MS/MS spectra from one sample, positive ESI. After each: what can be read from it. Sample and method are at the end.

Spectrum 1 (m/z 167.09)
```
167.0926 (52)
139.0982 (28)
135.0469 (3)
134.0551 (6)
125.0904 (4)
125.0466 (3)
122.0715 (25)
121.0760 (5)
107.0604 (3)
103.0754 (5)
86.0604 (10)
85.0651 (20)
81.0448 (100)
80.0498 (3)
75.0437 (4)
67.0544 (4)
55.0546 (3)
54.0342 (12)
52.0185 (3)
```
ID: Fragments with one fitting formula: 103.0754 C5H11O2+, 86.0604 C4H8NO+, 54.0342 C3H4N+. Retention time: 6.2 min.

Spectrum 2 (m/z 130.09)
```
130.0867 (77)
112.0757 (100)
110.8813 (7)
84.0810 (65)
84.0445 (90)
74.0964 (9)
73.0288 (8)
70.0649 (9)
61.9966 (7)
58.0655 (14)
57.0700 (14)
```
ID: Unassigned. Retention time: 6.2 min.

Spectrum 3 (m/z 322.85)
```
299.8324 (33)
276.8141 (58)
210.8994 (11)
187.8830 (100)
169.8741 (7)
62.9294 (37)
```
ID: Likely inorganic or metal-containing ion. Confidence 0.80. Retention time: 6.2 min.

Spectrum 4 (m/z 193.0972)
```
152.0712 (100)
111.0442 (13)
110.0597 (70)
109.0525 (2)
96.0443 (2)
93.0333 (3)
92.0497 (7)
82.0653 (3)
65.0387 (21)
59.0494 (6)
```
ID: Fragments with one fitting formula: 111.0442 C6H7O2+, 110.0597 C6H8NO+, 92.0497 C6H6N+, 65.0387 C5H5+, 59.0494 C3H7O+. Retention time: 6.2 min.

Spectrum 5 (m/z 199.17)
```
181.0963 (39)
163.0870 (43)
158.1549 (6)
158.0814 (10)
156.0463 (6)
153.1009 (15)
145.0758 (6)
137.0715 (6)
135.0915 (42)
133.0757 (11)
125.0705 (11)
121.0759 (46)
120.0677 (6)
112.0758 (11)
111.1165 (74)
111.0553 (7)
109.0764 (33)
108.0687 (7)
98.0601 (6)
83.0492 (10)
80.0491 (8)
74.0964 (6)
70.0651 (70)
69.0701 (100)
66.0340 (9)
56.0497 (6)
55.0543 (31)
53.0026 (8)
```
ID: Fragments with one fitting formula: 111.1165 C8H15+, 83.0492 C5H7O+, 69.0701 C5H9+, 55.0543 C4H7+. Retention time: 6.2 min.

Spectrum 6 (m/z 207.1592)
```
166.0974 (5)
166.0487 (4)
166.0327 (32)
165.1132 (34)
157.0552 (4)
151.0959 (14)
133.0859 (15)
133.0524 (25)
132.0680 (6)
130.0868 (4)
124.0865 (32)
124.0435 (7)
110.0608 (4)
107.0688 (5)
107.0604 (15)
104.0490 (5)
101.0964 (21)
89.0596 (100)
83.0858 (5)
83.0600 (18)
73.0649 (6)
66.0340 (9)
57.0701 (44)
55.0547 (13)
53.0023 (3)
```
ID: Fragments with one fitting formula: 165.1132 C8H13N4+, 133.0859 C6H13O3+, 124.0865 C6H10N3+, 107.0604 C6H7N2+, 104.0490 C7H6N+, 101.0964 C6H13O+, 89.0596 C4H9O2+, 83.0600 C4H7N2+, 73.0649 C4H9O+, 66.0340 C4H4N+, 57.0701 C4H9+. Retention time: 6.2 min.

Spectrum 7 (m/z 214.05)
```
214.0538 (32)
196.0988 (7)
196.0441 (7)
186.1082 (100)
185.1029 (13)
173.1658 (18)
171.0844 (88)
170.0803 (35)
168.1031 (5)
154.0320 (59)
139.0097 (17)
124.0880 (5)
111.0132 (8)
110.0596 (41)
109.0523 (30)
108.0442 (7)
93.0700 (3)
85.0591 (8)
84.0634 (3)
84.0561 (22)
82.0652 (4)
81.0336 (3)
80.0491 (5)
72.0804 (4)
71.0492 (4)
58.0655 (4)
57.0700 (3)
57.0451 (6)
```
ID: Fragments with one fitting formula: 108.0442 C6H6NO+, 57.0451 C2H5N2+. Retention time: 6.2 min.

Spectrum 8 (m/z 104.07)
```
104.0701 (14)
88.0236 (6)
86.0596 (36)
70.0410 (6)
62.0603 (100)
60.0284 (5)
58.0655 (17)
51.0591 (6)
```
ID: Fragments with one fitting formula: 86.0596 C4H8NO+, 62.0603 C2H8NO+, 58.0655 C3H8N+. Retention time: 6.2 min.

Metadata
Organism: Homo sapiens
Acquired on: Q Exactive
Study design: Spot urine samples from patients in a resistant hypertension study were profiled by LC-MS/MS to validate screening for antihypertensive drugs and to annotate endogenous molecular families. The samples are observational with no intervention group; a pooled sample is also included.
Material: urine
Smoking: NonSmoker
Extract: chloroform/methanol/water (1:3:1)
Method: pHILIC, Q Exactive, positive mode MS/MS
Clinical group: resistant hypertension patients
Title: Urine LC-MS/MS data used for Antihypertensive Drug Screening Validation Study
